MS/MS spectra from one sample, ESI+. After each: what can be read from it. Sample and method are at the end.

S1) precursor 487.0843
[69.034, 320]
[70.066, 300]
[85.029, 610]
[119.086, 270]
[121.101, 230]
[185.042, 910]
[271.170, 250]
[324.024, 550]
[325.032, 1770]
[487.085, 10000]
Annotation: Precursor loses C6H10O5 to 325.032. Low-mass fragments fit 121.101 C9H13+, 119.086 C9H11+. No formula scored well. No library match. Collision energy 27.5.

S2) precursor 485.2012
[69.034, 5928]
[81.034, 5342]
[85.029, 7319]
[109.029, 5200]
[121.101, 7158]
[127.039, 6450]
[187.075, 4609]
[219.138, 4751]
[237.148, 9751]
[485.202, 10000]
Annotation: Tentative composition C23H33O11+. Collision energy 27.5.
Assigned peaks: m/z 485.202 C23H33O11+ precursor | m/z 237.148 C14H21O3+ | m/z 219.138 C14H19O2+ | m/z 187.075 C12H11O2+ | m/z 127.039 C6H7O3+ | m/z 121.101 C9H13+ | m/z 109.029 C6H5O2+ | m/z 85.029 C4H5O2+ | m/z 81.034 C5H5O+ | m/z 69.034 C4H5O+

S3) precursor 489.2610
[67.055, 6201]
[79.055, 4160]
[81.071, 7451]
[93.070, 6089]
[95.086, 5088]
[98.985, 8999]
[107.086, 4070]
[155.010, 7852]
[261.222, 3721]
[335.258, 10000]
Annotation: Tentative composition C24H42O8P+. Collision energy 27.5.
Assigned peaks: m/z 335.258 C21H35O3+ | m/z 261.222 C18H29O+ | m/z 155.010 C3H8O5P+ | m/z 107.086 C8H11+ | m/z 98.985 H4O4P+ | m/z 95.086 C7H11+ | m/z 93.070 C7H9+ | m/z 81.071 C6H9+ | m/z 79.055 C6H7+ | m/z 67.055 C5H7+

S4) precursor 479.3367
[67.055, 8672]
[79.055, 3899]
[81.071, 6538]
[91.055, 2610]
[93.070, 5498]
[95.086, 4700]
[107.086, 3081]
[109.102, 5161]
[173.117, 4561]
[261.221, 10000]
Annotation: Tentative composition C28H47O6+. Collision energy 27.5.
Assigned peaks: m/z 261.221 C18H29O+ | m/z 173.117 C9H17O3+ | m/z 109.102 C8H13+ | m/z 107.086 C8H11+ | m/z 95.086 C7H11+ | m/z 93.070 C7H9+ | m/z 91.055 C7H7+ | m/z 81.071 C6H9+ | m/z 79.055 C6H7+ | m/z 67.055 C5H7+

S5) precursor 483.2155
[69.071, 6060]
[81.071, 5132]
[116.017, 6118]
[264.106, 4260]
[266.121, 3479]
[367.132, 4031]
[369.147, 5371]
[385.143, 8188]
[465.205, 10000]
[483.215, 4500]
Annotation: Precursor loses H2O to 465.205. Tentative formulas, best first: C23H35N2O7S+ 0.47. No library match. Collision energy 27.5.

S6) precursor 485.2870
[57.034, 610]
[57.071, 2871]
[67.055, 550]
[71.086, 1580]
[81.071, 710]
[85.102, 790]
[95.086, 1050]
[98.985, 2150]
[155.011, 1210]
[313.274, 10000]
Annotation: Tentatively the lipid LPG 16:0 (C22H45O9P, [M+H]+). Collision energy 27.5.
Assigned peaks: m/z 313.274 C19H37O3+ | m/z 155.011 C3H8O5P+ | m/z 98.985 H4O4P+ | m/z 95.086 C7H11+ | m/z 85.102 C6H13+ | m/z 81.071 C6H9+ | m/z 71.086 C5H11+ | m/z 67.055 C5H7+ | m/z 57.071 C4H9+ | m/z 57.034 C3H5O+

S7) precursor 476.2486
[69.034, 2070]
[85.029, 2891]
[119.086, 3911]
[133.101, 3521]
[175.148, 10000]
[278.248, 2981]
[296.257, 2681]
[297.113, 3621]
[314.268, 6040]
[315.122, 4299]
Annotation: Tentative composition C22H38NO10+. Collision energy 27.5.
Assigned peaks: m/z 278.248 C18H32NO+ | m/z 175.148 C13H19+ | m/z 133.101 C10H13+ | m/z 119.086 C9H11+ | m/z 85.029 C4H5O2+ | m/z 69.034 C4H5O+

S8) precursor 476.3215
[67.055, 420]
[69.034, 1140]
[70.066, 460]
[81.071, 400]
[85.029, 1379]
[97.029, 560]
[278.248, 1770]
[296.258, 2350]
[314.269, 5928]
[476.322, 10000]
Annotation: Ion C24H46NO8+, likely [M+H]+ of C24H45NO8; structure open. Collision energy 27.5.
Assigned peaks: m/z 476.322 C24H46NO8+ precursor | m/z 314.269 C18H36NO3+ | m/z 278.248 C18H32NO+ | m/z 97.029 C5H5O2+ | m/z 85.029 C4H5O2+ | m/z 81.071 C6H9+ | m/z 70.066 C4H8N+ | m/z 69.034 C4H5O+ | m/z 67.055 C5H7+

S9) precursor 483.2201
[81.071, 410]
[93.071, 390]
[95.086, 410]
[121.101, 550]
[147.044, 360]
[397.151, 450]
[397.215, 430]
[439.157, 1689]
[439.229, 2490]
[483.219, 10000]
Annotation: Low-mass fragments fit 121.101 C9H13+, 95.086 C7H11+. No formula scored well. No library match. Collision energy 27.5.

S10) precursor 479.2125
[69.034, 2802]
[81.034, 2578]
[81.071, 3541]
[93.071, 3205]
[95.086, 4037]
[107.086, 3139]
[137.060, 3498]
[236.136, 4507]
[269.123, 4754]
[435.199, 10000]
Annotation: Low-mass fragments fit 107.086 C8H11+, 95.086 C7H11+, 81.034 C5H5O+. No formula scored well. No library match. Collision energy 27.5.

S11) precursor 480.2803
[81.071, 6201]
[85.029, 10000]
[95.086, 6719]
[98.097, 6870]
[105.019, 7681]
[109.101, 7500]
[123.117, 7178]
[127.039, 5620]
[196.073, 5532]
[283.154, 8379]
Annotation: Tentative composition C22H42NO10+. The call may need more than this one scan. Collision energy 27.5.
Assigned peaks: m/z 196.073 C10H12O4+• | m/z 127.039 C6H7O3+ | m/z 123.117 C9H15+ | m/z 109.101 C8H13+ | m/z 105.019 C3H5O4+ | m/z 95.086 C7H11+ | m/z 85.029 C4H5O2+ | m/z 81.071 C6H9+

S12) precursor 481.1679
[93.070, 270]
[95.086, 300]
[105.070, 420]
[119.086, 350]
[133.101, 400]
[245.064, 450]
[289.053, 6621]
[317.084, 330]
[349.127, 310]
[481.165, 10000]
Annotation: Low-mass fragments fit 133.101 C10H13+, 119.086 C9H11+, 105.070 C8H9+. Tentative formulas, best first: C27H29O6S+ 0.24. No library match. Collision energy 27.5.

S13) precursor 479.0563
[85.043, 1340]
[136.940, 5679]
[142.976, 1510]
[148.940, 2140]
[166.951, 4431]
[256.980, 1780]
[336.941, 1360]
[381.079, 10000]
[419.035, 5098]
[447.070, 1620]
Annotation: Likely inorganic or metal-containing ion. Collision energy 27.5.

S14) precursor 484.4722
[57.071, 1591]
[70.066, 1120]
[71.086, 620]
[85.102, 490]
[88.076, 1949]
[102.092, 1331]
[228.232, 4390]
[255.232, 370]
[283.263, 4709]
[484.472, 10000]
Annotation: Tentative composition C30H62NO3+. Collision energy 27.5.
Assigned peaks: m/z 484.472 C30H62NO3+ precursor | m/z 283.263 C18H35O2+ | m/z 255.232 C16H31O2+ | m/z 228.232 C14H30NO+ | m/z 102.092 C5H12NO+ | m/z 88.076 C4H10NO+ | m/z 85.102 C6H13+ | m/z 71.086 C5H11+ | m/z 70.066 C4H8N+ | m/z 57.071 C4H9+

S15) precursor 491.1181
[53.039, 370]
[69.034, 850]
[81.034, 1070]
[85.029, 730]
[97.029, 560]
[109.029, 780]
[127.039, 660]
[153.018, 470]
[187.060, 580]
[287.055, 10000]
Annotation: [M+H]+ of C23H22O12; probably kaempferol-O-acetylhexoside, CC(=O)OCC1OC(Oc2c(-c3ccc(O)cc3)oc3cc(O)cc(O)c3c2=O)C(O)C(O)C1O or a near isomer. Collision energy 27.5.
Assigned peaks: m/z 287.055 C15H11O6+ | m/z 187.060 C8H11O5+ | m/z 153.018 C7H5O4+ | m/z 127.039 C6H7O3+ | m/z 109.029 C6H5O2+ | m/z 97.029 C5H5O2+ | m/z 85.029 C4H5O2+ | m/z 81.034 C5H5O+ | m/z 69.034 C4H5O+
Possible structures for C23H22O12 [M+H]+ (probability): kaempferol-O-acetylhexoside, CC(=O)OCC1OC(Oc2c(-c3ccc(O)cc3)oc3cc(O)cc(O)c3c2=O)C(O)C(O)C1O 20% | none of these 80%

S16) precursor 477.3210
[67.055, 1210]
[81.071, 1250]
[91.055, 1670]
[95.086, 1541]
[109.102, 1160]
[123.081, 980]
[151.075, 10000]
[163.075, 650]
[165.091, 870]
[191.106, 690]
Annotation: Ion C28H45O6+, likely [M+H]+ of C28H44O6; structure open. Collision energy 27.5.
Assigned peaks: m/z 191.106 C12H15O2+ | m/z 165.091 C10H13O2+ | m/z 163.075 C10H11O2+ | m/z 151.075 C9H11O2+ | m/z 123.081 C8H11O+ | m/z 109.102 C8H13+ | m/z 95.086 C7H11+ | m/z 91.055 C7H7+ | m/z 81.071 C6H9+ | m/z 67.055 C5H7+

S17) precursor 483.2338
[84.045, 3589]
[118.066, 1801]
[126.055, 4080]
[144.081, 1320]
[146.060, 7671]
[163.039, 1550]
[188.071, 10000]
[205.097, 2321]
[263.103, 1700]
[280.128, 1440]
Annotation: Low-mass fragments fit 144.081 C10H10N+, 126.055 C6H8NO2+, 118.066 C8H8N+. Tentative formulas, best first: C23H35N2O9+ 0.43. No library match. Collision energy 27.5.

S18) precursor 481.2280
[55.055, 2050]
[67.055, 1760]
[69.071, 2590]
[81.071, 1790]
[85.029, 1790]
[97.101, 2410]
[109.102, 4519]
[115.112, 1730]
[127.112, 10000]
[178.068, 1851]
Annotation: Ion C21H37O12+, likely [M+H]+ of C21H36O12; structure open. Collision energy 27.5.
Assigned peaks: m/z 127.112 C8H15O+ | m/z 115.112 C7H15O+ | m/z 109.102 C8H13+ | m/z 97.101 C7H13+ | m/z 85.029 C4H5O2+ | m/z 81.071 C6H9+ | m/z 69.071 C5H9+ | m/z 67.055 C5H7+ | m/z 55.055 C4H7+

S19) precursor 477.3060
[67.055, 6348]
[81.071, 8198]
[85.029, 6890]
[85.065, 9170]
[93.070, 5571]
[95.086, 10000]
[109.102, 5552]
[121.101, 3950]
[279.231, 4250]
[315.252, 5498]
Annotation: Low-mass fragments fit 121.101 C9H13+, 109.102 C8H13+, 95.086 C7H11+, 93.070 C7H9+, 85.065 C5H9O+, 85.029 C4H5O2+. No formula scored well. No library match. Collision energy 27.5.

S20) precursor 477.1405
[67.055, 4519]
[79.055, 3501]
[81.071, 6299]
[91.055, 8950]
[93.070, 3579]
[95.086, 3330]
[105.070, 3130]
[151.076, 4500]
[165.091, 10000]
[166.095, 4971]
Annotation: Low-mass fragments fit 151.076 C9H11O2+, 105.070 C8H9+, 95.086 C7H11+, 93.070 C7H9+, 91.055 C7H7+, 79.055 C6H7+. No formula scored well. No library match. Collision energy 27.5.

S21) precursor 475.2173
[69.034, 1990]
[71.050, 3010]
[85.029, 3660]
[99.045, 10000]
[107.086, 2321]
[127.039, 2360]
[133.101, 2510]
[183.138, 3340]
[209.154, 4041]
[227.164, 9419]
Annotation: Low-mass fragments fit 133.101 C10H13+, 127.039 C6H7O3+, 107.086 C8H11+, 99.045 C5H7O2+. No formula scored well. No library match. Collision energy 27.5.

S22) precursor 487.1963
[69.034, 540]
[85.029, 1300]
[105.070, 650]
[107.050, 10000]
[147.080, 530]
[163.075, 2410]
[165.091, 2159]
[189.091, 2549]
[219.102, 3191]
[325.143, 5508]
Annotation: Ion C26H31O9+, likely [M+H]+ of C26H30O9; structure open. Collision energy 27.5.
Assigned peaks: m/z 325.143 C20H21O4+ | m/z 219.102 C13H15O3+ | m/z 189.091 C12H13O2+ | m/z 165.091 C10H13O2+ | m/z 163.075 C10H11O2+ | m/z 147.080 C10H11O+ | m/z 107.050 C7H7O+ | m/z 105.070 C8H9+ | m/z 85.029 C4H5O2+ | m/z 69.034 C4H5O+

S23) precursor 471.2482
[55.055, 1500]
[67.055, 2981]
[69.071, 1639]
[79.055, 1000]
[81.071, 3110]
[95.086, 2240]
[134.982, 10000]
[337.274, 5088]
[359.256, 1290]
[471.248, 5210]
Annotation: [M+Na]+ of C22H41O7P; a weak lead is CCCCCC=CCC=CCCCCCCCC(=O)OCC(O)COP(=O)(O)OC or something close to it. Class: Glycerophospholipids. Collision energy 27.5.
Assigned peaks: m/z 471.248 C22H41NaO7P+ precursor | m/z 359.256 C21H36NaO3+ | m/z 337.274 C21H37O3+ | m/z 134.982 CH5NaO4P+ | m/z 95.086 C7H11+ | m/z 81.071 C6H9+ | m/z 79.055 C6H7+ | m/z 69.071 C5H9+ | m/z 67.055 C5H7+ | m/z 55.055 C4H7+
Possible structures for C22H41O7P [M+Na]+ (probability): CCCCCC=CCC=CCCCCCCCC(=O)OCC(O)COP(=O)(O)OC 56% | CCCCCC=CCC=CCCCCCCCC(=O)OC(CO)COP(=O)(O)OC (in silico) 4% | none of these 40%

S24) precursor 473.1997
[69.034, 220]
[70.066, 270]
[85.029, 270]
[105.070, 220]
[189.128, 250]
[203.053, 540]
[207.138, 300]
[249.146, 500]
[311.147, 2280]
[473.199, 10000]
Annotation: Precursor loses C6H10O5 to 311.147. Low-mass fragments fit 105.070 C8H9+, 85.029 C4H5O2+. No formula scored well. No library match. Collision energy 27.5.

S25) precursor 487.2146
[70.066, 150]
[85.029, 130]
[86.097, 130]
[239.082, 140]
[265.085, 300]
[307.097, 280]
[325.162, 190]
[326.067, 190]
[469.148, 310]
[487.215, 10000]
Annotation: Precursor loses C6H10O5 to 325.162. Low-mass fragments fit 86.097 C5H12N+, 85.029 C4H5O2+. No formula scored well. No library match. Collision energy 27.5.

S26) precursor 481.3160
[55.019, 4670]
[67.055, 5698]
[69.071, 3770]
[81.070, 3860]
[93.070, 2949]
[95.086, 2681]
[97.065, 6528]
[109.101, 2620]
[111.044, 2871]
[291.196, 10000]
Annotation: Low-mass fragments fit 111.044 C6H7O2+, 109.101 C8H13+, 97.065 C6H9O+, 95.086 C7H11+, 93.070 C7H9+, 81.070 C6H9+. No formula scored well. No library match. Collision energy 27.5.

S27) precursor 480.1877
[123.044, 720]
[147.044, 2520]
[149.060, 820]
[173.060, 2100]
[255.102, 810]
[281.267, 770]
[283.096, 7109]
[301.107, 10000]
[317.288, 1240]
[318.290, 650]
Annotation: Low-mass fragments fit 123.044 C7H7O2+. Tentative formulas, best first: C24H34NO5S2+ 0.28; C23H30NO10+ 0.13. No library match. Collision energy 27.5.

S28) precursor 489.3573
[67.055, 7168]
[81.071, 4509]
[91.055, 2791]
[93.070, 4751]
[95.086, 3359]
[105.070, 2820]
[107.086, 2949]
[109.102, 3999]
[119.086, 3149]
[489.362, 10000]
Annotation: Low-mass fragments fit 119.086 C9H11+, 109.102 C8H13+, 107.086 C8H11+, 105.070 C8H9+, 95.086 C7H11+, 93.070 C7H9+, 91.055 C7H7+. No formula scored well. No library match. Collision energy 27.5.

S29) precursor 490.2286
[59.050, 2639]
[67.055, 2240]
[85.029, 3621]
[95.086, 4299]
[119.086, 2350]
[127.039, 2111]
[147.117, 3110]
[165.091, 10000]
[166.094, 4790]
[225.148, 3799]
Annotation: Tentative composition C22H36NO11+. The call may need more than this one scan. Collision energy 27.5.
Assigned peaks: m/z 225.148 C13H21O3+ | m/z 165.091 C10H13O2+ | m/z 147.117 C11H15+ | m/z 127.039 C6H7O3+ | m/z 119.086 C9H11+ | m/z 95.086 C7H11+ | m/z 85.029 C4H5O2+ | m/z 67.055 C5H7+ | m/z 59.050 C3H7O+

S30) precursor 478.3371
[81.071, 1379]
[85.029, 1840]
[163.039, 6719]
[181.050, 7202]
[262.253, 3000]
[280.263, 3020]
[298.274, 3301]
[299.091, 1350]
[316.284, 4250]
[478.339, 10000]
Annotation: Tentative composition C24H48NO8+. Collision energy 27.5.
Assigned peaks: m/z 478.339 C24H48NO8+ precursor | m/z 316.284 C18H38NO3+ | m/z 298.274 C18H36NO2+ | m/z 280.263 C18H34NO+ | m/z 262.253 C18H32N+ | m/z 181.050 C9H9O4+ | m/z 163.039 C9H7O3+ | m/z 85.029 C4H5O2+ | m/z 81.071 C6H9+

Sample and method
Species named by the depositors: Morus alba
Mass spectrometer: Q Exactive
Title: Reference metabolome of Morus alba, several tissues, redundant spectra removed
